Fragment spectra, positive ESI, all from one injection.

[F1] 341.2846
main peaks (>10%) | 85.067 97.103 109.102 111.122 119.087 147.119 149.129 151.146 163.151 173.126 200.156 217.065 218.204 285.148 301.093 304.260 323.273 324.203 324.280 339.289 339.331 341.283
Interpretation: The ion is C24H37O+. This scan alone may not settle the call. Much of the strong signal is not assigned to this ion. tR 487 s.

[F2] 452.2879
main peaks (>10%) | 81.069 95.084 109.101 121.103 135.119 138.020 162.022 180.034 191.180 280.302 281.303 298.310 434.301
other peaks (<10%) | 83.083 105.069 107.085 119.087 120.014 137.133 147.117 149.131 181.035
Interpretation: Fragments with one fitting formula: 147.117 C11H15+, 109.101 C8H13+, 107.085 C8H11+, 105.069 C8H9+. No confident formula. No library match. tR 488 s.

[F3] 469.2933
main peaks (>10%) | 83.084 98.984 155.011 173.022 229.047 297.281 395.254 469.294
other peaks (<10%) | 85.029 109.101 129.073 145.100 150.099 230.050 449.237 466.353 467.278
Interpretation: Likely the lipid LPG O-16:1 (C22H45O8P, [M+H]+). tR 487 s.
Peak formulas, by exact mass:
469.294 C22H46O8P+ (precursor)
395.254 C19H40O6P+ (loss of C3H6O2)
229.047 C6H14O7P+
155.011 C3H8O5P+
145.100 C11H13+
109.101 C8H13+
98.984 H4O4P+
85.029 C4H5O2+

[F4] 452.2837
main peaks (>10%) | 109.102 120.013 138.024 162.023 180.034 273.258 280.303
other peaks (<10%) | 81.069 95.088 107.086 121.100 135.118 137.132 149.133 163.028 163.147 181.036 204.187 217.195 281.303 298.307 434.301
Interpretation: Ion formula probably C25H42NO4S+. This scan alone may not settle the call. tR 487 s.

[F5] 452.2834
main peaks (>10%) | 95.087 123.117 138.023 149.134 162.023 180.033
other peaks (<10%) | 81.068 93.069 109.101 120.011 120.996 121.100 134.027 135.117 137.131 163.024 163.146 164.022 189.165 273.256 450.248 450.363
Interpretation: Ion formula probably C25H42NO4S+. This scan alone may not settle the call. tR 485 s.

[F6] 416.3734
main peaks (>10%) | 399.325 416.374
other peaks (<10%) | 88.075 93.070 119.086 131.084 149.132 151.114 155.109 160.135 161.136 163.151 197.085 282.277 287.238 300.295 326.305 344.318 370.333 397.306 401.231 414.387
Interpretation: Ion formula probably C24H50NO4+. This scan alone may not settle the call. tR 487 s.

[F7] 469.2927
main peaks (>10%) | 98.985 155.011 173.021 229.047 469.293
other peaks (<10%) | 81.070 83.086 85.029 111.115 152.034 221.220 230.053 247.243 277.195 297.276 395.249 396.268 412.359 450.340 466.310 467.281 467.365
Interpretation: A weak lead: LPG O-16:1, C22H45O8P, [M+H]+. This scan alone may not settle the call. tR 486 s.
Peak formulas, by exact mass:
469.293 C22H46O8P+ (precursor)
229.047 C6H14O7P+
173.021 C3H10O6P+
155.011 C3H8O5P+
98.985 H4O4P+
85.029 C4H5O2+
83.086 C6H11+
81.070 C6H9+

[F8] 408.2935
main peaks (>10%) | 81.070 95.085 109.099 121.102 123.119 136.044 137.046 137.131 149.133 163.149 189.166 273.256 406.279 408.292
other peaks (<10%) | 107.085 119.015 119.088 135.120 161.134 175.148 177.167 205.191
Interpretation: The ion is C24H42NO2S+. This scan alone may not settle the call. tR 488 s.

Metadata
Source: Mus musculus
Mass spectrometer: maXis
Preparation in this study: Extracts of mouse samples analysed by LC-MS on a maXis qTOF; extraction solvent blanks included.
Model: STAM
Genotype: Cd8a knockout
Study: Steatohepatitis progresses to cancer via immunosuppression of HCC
